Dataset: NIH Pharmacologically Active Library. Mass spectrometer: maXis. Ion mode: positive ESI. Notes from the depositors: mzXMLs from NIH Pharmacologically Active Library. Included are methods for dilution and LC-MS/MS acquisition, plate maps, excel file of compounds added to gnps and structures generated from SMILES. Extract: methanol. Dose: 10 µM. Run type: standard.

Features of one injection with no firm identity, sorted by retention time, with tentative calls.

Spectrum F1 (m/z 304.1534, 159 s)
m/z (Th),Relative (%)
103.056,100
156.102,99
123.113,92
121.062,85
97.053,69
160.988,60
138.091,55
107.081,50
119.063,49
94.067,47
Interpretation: Likely formula C17H21NO4 ([M+H]+, ion C17H22NO4+). Much of the strong signal is not assigned to this ion.

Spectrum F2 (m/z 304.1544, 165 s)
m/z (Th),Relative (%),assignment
103.053,100,C8H7+
138.091,84,C8H12NO+
121.064,47,C8H9O+
139.101,39,
136.086,30,
110.098,28,
119.057,24,
156.099,18,
219.889,17,
98.080,17,
Interpretation: Likely formula C17H21NO4 ([M+H]+, ion C17H22NO4+). Confidence 0.90.
Structure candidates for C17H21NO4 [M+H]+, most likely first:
CN1C2CC(OC(=O)C(O)Cc3ccccc3)CC1C1OC12 (0.19)
CN1C2CC3OC3C1CC2OC(=O)C(CO)c1ccccc1 (0.05)
O=CN1C2CCC1CC(OC(=O)C(CO)c1ccccc1)C2 (0.03)
other (0.73)

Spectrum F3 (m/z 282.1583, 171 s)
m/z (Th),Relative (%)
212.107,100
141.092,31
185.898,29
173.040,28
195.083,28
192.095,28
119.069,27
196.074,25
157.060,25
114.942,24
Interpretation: Tentative composition C17H20N3O+. This scan alone may not settle the call. Much of the strong signal is not assigned to this ion.

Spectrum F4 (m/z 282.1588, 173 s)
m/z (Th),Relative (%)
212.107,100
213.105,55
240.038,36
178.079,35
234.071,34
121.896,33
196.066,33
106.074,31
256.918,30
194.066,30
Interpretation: Tentatively Phentolamine, Cc1ccc(N(CC2=NCCN2)c2cccc(O)c2)cc1 (C17H19N3O, [M+H]+). Much of the strong signal is not assigned to this ion.

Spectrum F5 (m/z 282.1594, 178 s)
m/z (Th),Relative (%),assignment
212.107,100,C14H14NO+
120.041,22,
196.076,22,C13H10NO+
122.054,19,
121.040,16,C6H5N2O+
115.055,16,C9H7+
198.089,16,C13H12NO+
167.091,14,
93.036,13,
202.070,13,
Interpretation: Tentatively Phentolamine, Cc1ccc(N(CC2=NCCN2)c2cccc(O)c2)cc1 (C17H19N3O, [M+H]+). Confidence 0.57.
Structure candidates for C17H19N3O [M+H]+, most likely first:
Phentolamine, Cc1ccc(N(CC2=NCCN2)c2cccc(O)c2)cc1 (0.57)
Cc1ccc(N(CC2=NCCN2)c2ccc(O)cc2)cc1 (0.14)
Cc1cccc(N(CC2=NCCN2)c2cccc(O)c2)c1 (0.03)
other (0.26)

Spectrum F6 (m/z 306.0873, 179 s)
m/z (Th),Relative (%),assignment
136.087,100,C7H10N3+ (piece *NC(=N)Nc1ccccc1)
119.060,62,
171.004,55,
116.000,43,C3H3ClN3+
143.012,39,C4H4ClN4+ (piece *c1nc(Cl)c(N)nc1N)
189.019,37,
161.025,32,
138.096,23,
214.991,23,
94.067,23,
Interpretation: [M+H]+ of C12H12ClN7O, probably N=C(NC(=O)c1nc(Cl)c(N)nc1N)Nc1ccccc1. Class: Diazines. Confidence 0.74.
Structure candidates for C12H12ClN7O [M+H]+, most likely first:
N=C(NC(=O)c1nc(Cl)c(N)nc1N)Nc1ccccc1 (0.74)
other (0.26)

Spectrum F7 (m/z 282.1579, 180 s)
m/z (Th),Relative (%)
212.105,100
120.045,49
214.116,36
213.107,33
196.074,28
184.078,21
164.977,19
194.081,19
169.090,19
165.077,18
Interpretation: Tentatively Phentolamine, Cc1ccc(N(CC2=NCCN2)c2cccc(O)c2)cc1 (C17H19N3O, [M+H]+). Much of the strong signal is not assigned to this ion.

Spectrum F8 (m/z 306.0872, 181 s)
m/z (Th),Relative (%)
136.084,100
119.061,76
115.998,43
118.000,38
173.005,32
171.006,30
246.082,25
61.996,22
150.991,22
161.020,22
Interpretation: Best structure, with high confidence: N=C(NC(=O)c1nc(Cl)c(N)nc1N)Nc1ccccc1 (C12H12ClN7O, [M+H]+). Much of the strong signal is not assigned to this ion.

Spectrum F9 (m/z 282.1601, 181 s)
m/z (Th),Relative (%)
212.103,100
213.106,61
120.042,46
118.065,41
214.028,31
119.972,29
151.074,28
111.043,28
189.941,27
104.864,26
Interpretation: Tentative composition C17H20N3O+. Much of the strong signal is not assigned to this ion.

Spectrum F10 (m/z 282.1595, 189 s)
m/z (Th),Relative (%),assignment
212.107,100,C14H14NO+
120.042,34,C7H6NO+
118.064,27,C8H8N+
184.084,15,
91.054,14,C7H7+
196.080,9,
167.084,9,C13H11+
121.046,9,
93.033,9,C6H5O+
119.071,8,
Interpretation: Tentatively Phentolamine, Cc1ccc(N(CC2=NCCN2)c2cccc(O)c2)cc1 (C17H19N3O, [M+H]+). Confidence 0.61.
Structure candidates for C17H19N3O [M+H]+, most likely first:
Phentolamine, Cc1ccc(N(CC2=NCCN2)c2cccc(O)c2)cc1 (0.61)
Cc1ccc(N(CC2=NCCN2)c2ccc(O)cc2)cc1 (0.06)
Cc1cccc(N(CC2=NCCN2)c2cccc(O)c2)c1 (0.04)
other (0.29)

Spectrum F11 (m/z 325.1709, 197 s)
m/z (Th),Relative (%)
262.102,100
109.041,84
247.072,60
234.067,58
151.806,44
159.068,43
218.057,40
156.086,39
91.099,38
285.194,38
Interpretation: Tentatively Citalopram, CN(C)CCCC1(c2ccc(F)cc2)OCc2cc(C#N)ccc21 (C20H21FN2O, [M+H]+). Much of the strong signal is not assigned to this ion.

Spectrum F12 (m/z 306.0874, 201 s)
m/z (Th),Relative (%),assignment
136.087,100,C7H10N3+
119.060,86,
171.006,72,C5H4ClN4O+
116.001,42,C3H3ClN3+
143.011,21,C4H4ClN4+
161.022,20,
173.003,15,
117.997,13,
189.016,8,
108.043,8,
Interpretation: Likely formula C12H12ClN7O ([M+H]+, ion C12H13ClN7O+). Confidence 0.87.
Structure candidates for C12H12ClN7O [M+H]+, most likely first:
N=C(NC(=O)c1nc(Cl)c(N)nc1N)Nc1ccccc1 (0.20)
other (0.80)

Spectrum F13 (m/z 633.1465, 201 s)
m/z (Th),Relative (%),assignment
311.038,100,
328.063,42,
235.013,36,
330.061,30,
329.070,28,
312.054,26,
237.009,21,C3H9O12+
311.075,16,
182.800,15,
90.127,14,
Interpretation: Tentative composition C27H30NaO16+. This scan alone may not settle the call. Confidence 0.75.
Structure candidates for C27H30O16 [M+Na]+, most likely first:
RUTIN, CC1OC(OCC2OC(Oc3c(-c4ccc(O)c(O)c4)oc4cc(O)cc(O)c4c3=O)C(O)C(O)C2O)C(O)C(O)C1O (0.04)
CC1OC(OC2C(O)C(CO)OC(Oc3cc(O)c4c(=O)c(O)c(-c5ccc(O)c(O)c5)oc4c3)C2O)C(O)C(O)C1O (0.04)
CC1OC(OC2C(Oc3c(O)cc4oc(-c5ccc(O)cc5)c(O)c(=O)c4c3O)OC(CO)C(O)C2O)C(O)C(O)C1O (0.03)
other (0.89)

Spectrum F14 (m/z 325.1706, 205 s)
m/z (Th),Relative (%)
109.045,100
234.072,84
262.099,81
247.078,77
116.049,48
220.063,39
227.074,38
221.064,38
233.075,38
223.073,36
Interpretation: Tentatively Citalopram, CN(C)CCCC1(c2ccc(F)cc2)OCc2cc(C#N)ccc21 (C20H21FN2O, [M+H]+).

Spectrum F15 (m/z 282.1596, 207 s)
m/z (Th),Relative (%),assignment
212.106,100,C14H14NO+
141.068,15,C11H9+
118.067,15,
120.043,14,C7H6NO+
196.076,12,C13H10NO+
213.110,11,
210.090,11,C14H12NO+
219.078,10,
107.048,9,C7H7O+
166.075,8,
Interpretation: Tentatively Phentolamine, Cc1ccc(N(CC2=NCCN2)c2cccc(O)c2)cc1 (C17H19N3O, [M+H]+). Confidence 0.61.
Structure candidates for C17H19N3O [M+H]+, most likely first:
Phentolamine, Cc1ccc(N(CC2=NCCN2)c2cccc(O)c2)cc1 (0.61)
Cc1ccc(N(CC2=NCCN2)c2ccc(O)cc2)cc1 (0.04)
other (0.35)

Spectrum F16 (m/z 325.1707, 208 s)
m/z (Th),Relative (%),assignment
109.046,100,C7H6F+ fluorobenzyl
246.069,47,
247.079,46,
234.071,44,
262.103,38,C18H13FN+
116.049,37,
235.079,36,
222.071,36,C15H9FN+
166.065,33,
242.096,28,C15H13FNO+
Interpretation: [M+H]+ of C20H21FN2O, probably Citalopram, CN(C)CCCC1(c2ccc(F)cc2)OCc2cc(C#N)ccc21. Class: Benzene and substituted derivatives. Confidence 0.83.
Structure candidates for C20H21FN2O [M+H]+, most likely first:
Citalopram, CN(C)CCCC1(c2ccc(F)cc2)OCc2cc(C#N)ccc21 (0.83)
other (0.17)

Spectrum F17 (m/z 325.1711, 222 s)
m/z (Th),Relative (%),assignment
109.044,100,C7H6F+ fluorobenzyl
234.071,45,
247.078,29,
262.100,21,C18H13FN+
246.068,20,
227.070,16,
166.064,14,C12H8N+
221.063,12,
235.078,12,
222.071,11,C15H9FN+
Interpretation: [M+H]+ of C20H21FN2O, probably Citalopram, CN(C)CCCC1(c2ccc(F)cc2)OCc2cc(C#N)ccc21. Class: Benzene and substituted derivatives. Confidence 0.86.
Structure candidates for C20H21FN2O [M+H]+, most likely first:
Citalopram, CN(C)CCCC1(c2ccc(F)cc2)OCc2cc(C#N)ccc21 (0.86)
other (0.14)

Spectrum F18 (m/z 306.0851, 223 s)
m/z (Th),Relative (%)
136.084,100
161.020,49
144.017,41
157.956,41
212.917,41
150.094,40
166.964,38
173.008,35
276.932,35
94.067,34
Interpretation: Ion formula C12H13ClN7O+; adduct and structure open. Much of the strong signal is not assigned to this ion.

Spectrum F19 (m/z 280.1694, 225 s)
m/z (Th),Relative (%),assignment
107.048,100,C7H7O+
202.075,94,
141.070,86,C11H9+
220.085,78,
165.070,73,C13H9+
115.056,63,C9H7+
191.084,53,C15H11+
179.081,52,
129.067,51,
167.085,50,C13H11+
Interpretation: Likely Doxepin, CN(C)CCC=C1c2ccccc2COc2ccccc21 or a close isomer (C19H21NO, [M+H]+). Class: Benzoxepines. Confidence 0.71.
Structure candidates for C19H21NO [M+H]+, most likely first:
Doxepin, CN(C)CCC=C1c2ccccc2COc2ccccc21 (0.44)
other (0.56)

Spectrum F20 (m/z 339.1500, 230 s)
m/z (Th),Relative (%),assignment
258.071,100,C18H9FN+
276.082,62,C18H11FNO+
261.057,38,
259.077,37,
248.088,33,C17H11FN+
227.070,24,
233.060,20,C16H9O2+
228.083,17,C14H11FNO+
235.078,16,
172.037,15,C10H6NO2+
Interpretation: Tentative composition C20H20FN2O2+. This scan alone may not settle the call. Confidence 0.72.
Structure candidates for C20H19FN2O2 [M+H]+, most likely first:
CN(C)CCCC1(c2ccc(F)cc2)OC(=O)c2cc(C#N)ccc21 (0.34)
other (0.66)

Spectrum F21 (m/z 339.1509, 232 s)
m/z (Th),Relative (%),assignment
258.071,100,C18H9FN+
276.081,41,C18H11FNO+
261.058,35,
259.074,18,
248.086,17,C17H11FN+
228.080,16,
256.073,16,C15H11FNO2+
339.147,9,C20H20FN2O2+ (precursor)
262.059,8,
221.072,8,
Interpretation: Tentatively CN(C)CCCC1(c2ccc(F)cc2)OC(=O)c2cc(C#N)ccc21 (C20H19FN2O2, [M+H]+). Confidence 0.51.
Structure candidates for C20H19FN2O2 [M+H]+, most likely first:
CN(C)CCCC1(c2ccc(F)cc2)OC(=O)c2cc(C#N)ccc21 (0.51)
other (0.49)

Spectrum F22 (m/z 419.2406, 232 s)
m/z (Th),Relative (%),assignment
287.197,100,C15H23N6+
151.071,87,
219.132,70,
134.041,26,
211.969,18,
220.138,17,
419.242,16,C20H31N6O4+ (precursor)
110.980,15,
288.199,14,
351.175,13,C15H23N6O4+
Interpretation: Tentative composition C20H31N6O4+. Confidence 0.61.
Structure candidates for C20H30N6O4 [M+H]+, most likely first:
OCC1OC(n2cnc3c(NC4CCCC4)nc(NC4CCCC4)nc32)C(O)C1O (0.29)
OCC1OC(n2c(NC3CCCC3)nc3c(NC4CCCC4)ncnc32)C(O)C1O (0.16)
other (0.55)

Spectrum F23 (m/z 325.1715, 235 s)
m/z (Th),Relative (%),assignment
109.045,100,C7H6F+ fluorobenzyl
234.072,54,
247.077,47,
262.102,27,C18H13FN+
221.065,26,
116.049,25,
166.064,19,
246.073,18,
227.071,17,
140.049,12,
Interpretation: [M+H]+ of C20H21FN2O, probably Citalopram, CN(C)CCCC1(c2ccc(F)cc2)OCc2cc(C#N)ccc21. Confidence 0.87.
Structure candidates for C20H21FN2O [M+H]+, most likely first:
Citalopram, CN(C)CCCC1(c2ccc(F)cc2)OCc2cc(C#N)ccc21 (0.87)
other (0.13)

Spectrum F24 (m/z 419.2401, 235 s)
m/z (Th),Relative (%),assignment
287.197,100,C15H23N6+
151.072,60,
219.135,55,
419.240,21,C20H31N6O4+ (precursor)
288.197,16,
134.044,9,
220.135,5,C13H18NO2+
213.147,4,
Interpretation: [M+H]+ of C20H30N6O4; a weak lead is OCC1OC(n2cnc3c(NC4CCCC4)nc(NC4CCCC4)nc32)C(O)C1O or something close to it. Confidence 0.51.
Structure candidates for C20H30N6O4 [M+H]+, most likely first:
OCC1OC(n2cnc3c(NC4CCCC4)nc(NC4CCCC4)nc32)C(O)C1O (0.35)
OCC1OC(n2c(NC3CCCC3)nc3c(NC4CCCC4)ncnc32)C(O)C1O (0.13)
Nc1ncnc2c1nc(N(C1CCCC1)C1CCCC1)n2C1OC(CO)C(O)C1O (0.05)
other (0.47)

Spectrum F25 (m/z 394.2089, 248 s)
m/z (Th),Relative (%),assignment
220.117,100,
152.056,58,
135.029,18,
352.163,14,C15H22N5O5+
153.058,9,
154.061,8,
221.123,8,
262.162,6,C12H24NO5+
150.031,6,
223.138,5,C7H19N4O4+
Interpretation: Tentative composition C18H28N5O5+. Confidence 0.68.
Structure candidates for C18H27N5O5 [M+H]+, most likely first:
Nc1nc(OCCC2CCCCC2)nc2c1ncn2C1OC(CO)C(O)C1O (0.37)
CC(C)(O)OC1CC(CO)OC1n1cnc2c(N)nc(OC3CCCC3)nc21 (0.08)
other (0.55)

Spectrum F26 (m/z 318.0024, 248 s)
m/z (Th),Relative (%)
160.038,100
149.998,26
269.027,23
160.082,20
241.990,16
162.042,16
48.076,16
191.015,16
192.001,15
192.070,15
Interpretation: Tentative composition C11H13NO4PS2+.

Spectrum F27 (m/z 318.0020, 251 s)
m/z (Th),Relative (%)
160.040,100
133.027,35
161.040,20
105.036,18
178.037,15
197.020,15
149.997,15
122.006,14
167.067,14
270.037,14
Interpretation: Ion formula C11H13NO4PS2+; adduct and structure open.

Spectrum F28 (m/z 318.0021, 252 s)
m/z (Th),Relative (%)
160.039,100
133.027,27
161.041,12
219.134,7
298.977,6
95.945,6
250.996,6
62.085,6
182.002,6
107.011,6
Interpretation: Ion formula C11H13NO4PS2+; adduct and structure open.

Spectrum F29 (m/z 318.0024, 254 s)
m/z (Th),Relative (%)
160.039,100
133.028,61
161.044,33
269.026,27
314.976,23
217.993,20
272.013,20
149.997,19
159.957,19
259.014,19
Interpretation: Tentative composition C11H13NO4PS2+.

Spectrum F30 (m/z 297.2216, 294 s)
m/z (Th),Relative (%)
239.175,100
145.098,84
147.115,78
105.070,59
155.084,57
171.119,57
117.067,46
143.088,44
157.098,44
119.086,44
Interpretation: Tentative composition C21H29O+. Much of the strong signal is not assigned to this ion.
